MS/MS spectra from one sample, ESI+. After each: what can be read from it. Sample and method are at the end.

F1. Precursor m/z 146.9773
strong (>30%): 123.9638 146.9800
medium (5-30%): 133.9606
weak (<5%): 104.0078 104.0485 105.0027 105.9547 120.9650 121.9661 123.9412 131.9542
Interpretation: Reads as inorganic or metal-containing ion. Retention 10.0 min.

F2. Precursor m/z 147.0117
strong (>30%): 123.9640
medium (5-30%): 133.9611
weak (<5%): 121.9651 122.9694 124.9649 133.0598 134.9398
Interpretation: Reads as inorganic or metal-containing ion. Retention 10.0 min.

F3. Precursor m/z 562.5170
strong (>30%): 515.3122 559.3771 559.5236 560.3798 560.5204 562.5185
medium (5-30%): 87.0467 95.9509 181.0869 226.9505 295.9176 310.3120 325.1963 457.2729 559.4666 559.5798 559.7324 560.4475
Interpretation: Best ion formula, uncertain: C36H68NO3+. This scan alone may not settle the call. Retention 10.0 min.

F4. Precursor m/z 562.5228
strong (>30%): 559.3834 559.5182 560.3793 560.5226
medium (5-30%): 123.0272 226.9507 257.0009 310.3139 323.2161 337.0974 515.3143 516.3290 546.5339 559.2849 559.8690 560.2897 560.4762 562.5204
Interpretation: Best ion formula, uncertain: C36H68NO3+. This scan alone may not settle the call. Some main peaks are unassigned, so the spectrum may be mixed. Retention 10.1 min.

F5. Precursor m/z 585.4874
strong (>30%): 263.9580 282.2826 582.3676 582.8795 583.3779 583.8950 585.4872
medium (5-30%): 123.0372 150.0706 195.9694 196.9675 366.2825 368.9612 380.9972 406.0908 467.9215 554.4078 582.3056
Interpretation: Best ion formula, uncertain: C36H66NaO4+. This scan alone may not settle the call. Some main peaks are unassigned, so the spectrum may be mixed. Retention 10.1 min.

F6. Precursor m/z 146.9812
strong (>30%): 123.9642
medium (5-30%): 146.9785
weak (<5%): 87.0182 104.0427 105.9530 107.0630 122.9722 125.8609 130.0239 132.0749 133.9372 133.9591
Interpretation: Reads as inorganic or metal-containing ion. Retention 10.1 min.

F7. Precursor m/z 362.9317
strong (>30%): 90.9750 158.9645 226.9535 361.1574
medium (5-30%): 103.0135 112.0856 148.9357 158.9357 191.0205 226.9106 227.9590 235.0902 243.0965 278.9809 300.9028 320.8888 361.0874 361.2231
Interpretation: Reads as inorganic or metal-containing ion. Retention 10.2 min.

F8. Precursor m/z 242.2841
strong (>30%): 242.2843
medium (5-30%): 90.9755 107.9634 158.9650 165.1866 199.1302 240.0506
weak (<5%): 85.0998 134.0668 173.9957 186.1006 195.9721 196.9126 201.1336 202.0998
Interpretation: Best ion formula, uncertain: C16H36N+. Retention 10.2 min.

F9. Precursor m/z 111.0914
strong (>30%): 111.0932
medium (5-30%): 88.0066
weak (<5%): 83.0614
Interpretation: Composition C6H11N2+; not identified further. Retention 10.2 min.

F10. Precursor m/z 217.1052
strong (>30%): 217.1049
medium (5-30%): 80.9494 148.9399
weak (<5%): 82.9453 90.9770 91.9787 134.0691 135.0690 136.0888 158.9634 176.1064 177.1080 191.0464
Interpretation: Reads as inorganic or metal-containing ion. This scan alone may not settle the call. Retention 10.2 min.

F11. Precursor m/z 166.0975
strong (>30%): 124.0872 [C6H10N3+ (C2H2O lost)] 166.0966 [C8H12N3O+ (precursor)]
medium (5-30%): 125.0844 148.0877 [C8H10N3+ (H2O lost)]
weak (<5%): 81.0400 83.0593 84.0454 107.0592 108.0430 123.0797 126.0536 146.9983 149.0750 150.0615 152.9858 163.0850
Interpretation: Ion C8H12N3O+, likely [M+H]+ of C8H11N3O; structure open. Retention 10.2 min.
Possible structures for C8H11N3O [M+H]+ (probability): N-(2,4-diaminophenyl)acetamide, CC(=O)Nc1ccc(N)cc1N 6% | CC(=O)Nc1ccc(C)c(N)n1 (in silico) 5% | CC(=O)Nc1nc(N)ccc1C (in silico) 4% | CC(=O)Nc1cc(C)cc(N)n1 (in silico) 4% | something else 81%

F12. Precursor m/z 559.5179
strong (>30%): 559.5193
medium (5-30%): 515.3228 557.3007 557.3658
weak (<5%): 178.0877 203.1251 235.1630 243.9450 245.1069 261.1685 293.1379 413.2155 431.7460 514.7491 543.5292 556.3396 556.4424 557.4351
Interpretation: Best ion formula, uncertain: C34H68N2NaO2+. Another ion of the same compound would help confirm this. Retention 10.3 min.

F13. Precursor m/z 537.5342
strong (>30%): 282.2811 [C18H36NO+] 537.5330 [C34H69N2O2+ (precursor)]
medium (5-30%): 281.2958 [C18H37N2+] 283.2825 299.3080 [C18H39N2O+]
weak (<5%): 107.9142 184.8870 235.1304 269.3022 282.2430 [C17H32NO2+] 284.2865 307.1525 311.3095 350.1506 500.2806 534.3505 535.2782 535.3229
Interpretation: Tentatively N-[2-(hexadecanoylamino)ethyl]hexadecanamide, CCCCCCCCCCCCCCCC(=O)NCCNC(=O)CCCCCCCCCCCCCCC or a related isomer (C34H68N2O2, [M+H]+). Retention 10.4 min.
Possible structures for C34H68N2O2 [M+H]+ (probability): N-[2-(hexadecanoylamino)ethyl]hexadecanamide, CCCCCCCCCCCCCCCC(=O)NCCNC(=O)CCCCCCCCCCCCCCC 69% | something else 31%

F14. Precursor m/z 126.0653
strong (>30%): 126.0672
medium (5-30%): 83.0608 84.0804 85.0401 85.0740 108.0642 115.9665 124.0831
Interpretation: Best ion formula, uncertain: C5H8N3O+. This scan alone may not settle the call. Retention 10.4 min.

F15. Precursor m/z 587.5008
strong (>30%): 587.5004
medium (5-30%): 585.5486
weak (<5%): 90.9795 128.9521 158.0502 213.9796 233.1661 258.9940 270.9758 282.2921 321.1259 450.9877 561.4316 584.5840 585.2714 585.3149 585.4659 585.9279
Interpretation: Best ion formula, uncertain: C36H68NaO4+. Another ion of the same compound would help confirm this. Retention 10.4 min.

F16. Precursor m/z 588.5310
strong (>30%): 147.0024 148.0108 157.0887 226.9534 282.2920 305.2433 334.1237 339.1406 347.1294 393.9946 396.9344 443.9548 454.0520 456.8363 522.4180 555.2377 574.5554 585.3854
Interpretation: Best ion formula, uncertain: C38H70NO3+. This scan alone may not settle the call. Retention 10.5 min.

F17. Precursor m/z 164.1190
strong (>30%): 124.0879 [C6H10N3+ (C3H4 lost)]
medium (5-30%): 83.0633 107.0601 [C6H7N2+ (C3H7N lost)] 123.0890 124.0651 124.1152 125.0838 126.0769 147.0875 150.1018 [C8H12N3+ (CH2 lost)] 162.1068
weak (<5%): 149.1054
Interpretation: Ion C9H14N3+, likely [M+H]+ of C9H13N3; structure open. This scan alone may not settle the call. Retention 10.5 min.

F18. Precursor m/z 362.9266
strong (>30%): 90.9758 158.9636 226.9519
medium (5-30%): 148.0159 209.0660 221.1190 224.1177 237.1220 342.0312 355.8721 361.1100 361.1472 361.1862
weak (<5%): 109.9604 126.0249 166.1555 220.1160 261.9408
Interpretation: Reads as inorganic or metal-containing ion. Retention 10.5 min.

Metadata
Source: Homo sapiens
Acquired on: impact
Sample metadata: method: C18 reverse phase, ESI positive, Maxis Impact HD; clinical group: healthy; material: feces; time: day 24; extract: ethanol-water (9:1)
Dataset: Malawi Legume Study
